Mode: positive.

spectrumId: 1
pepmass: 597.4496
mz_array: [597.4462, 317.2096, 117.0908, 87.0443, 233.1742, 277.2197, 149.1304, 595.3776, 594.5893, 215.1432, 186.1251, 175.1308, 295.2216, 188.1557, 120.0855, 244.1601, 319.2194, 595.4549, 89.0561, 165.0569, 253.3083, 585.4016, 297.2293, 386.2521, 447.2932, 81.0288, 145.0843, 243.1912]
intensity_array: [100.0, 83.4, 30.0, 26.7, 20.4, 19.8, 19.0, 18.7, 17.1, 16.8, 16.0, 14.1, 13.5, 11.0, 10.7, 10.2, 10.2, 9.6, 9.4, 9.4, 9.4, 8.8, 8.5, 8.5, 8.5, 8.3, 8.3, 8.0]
ann: ["C36H62NaO5+ (precursor)", "C18H30NaO3+", "C6H13O2+", "C4H7O2+", "C12H25O4+", null, null, null, null, "C15H19O+", null, null, null, "C14H20+•", null, null, null, null, null, null, null, null, null, null, null, null, null, null]
Tentative composition C36H62NaO5+. Another ion of the same compound would help confirm this. Observed at 9.1 min.

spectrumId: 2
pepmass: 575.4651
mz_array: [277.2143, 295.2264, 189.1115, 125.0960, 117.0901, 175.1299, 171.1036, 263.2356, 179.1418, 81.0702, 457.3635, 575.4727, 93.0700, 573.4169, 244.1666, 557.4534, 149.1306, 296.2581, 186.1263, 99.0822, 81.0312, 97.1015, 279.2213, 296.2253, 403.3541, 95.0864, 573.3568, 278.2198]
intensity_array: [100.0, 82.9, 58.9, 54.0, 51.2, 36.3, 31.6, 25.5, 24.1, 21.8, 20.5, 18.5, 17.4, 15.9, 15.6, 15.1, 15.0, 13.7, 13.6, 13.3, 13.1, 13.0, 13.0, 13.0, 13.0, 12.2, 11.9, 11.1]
Tentative composition C36H63O5+. This scan alone may not settle the call. Observed at 9.1 min.

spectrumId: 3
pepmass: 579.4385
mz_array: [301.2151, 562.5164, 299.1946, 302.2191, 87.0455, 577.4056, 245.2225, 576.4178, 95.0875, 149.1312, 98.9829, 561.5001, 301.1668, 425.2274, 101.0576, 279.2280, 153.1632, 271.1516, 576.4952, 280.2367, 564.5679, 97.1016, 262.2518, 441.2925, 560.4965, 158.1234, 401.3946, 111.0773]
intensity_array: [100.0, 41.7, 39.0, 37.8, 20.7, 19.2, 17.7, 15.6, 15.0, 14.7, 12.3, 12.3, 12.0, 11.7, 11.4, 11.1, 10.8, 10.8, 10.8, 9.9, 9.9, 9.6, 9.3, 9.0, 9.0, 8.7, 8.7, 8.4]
Tentative composition C36H60NaO4+. Observed at 9.2 min.

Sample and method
Organism: Homo sapiens
Mass spectrometer: maXis
Study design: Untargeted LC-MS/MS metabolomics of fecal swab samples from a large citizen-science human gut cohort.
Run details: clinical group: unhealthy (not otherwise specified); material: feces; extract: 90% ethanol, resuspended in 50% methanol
Study: AmericanGut3K dataset
Repository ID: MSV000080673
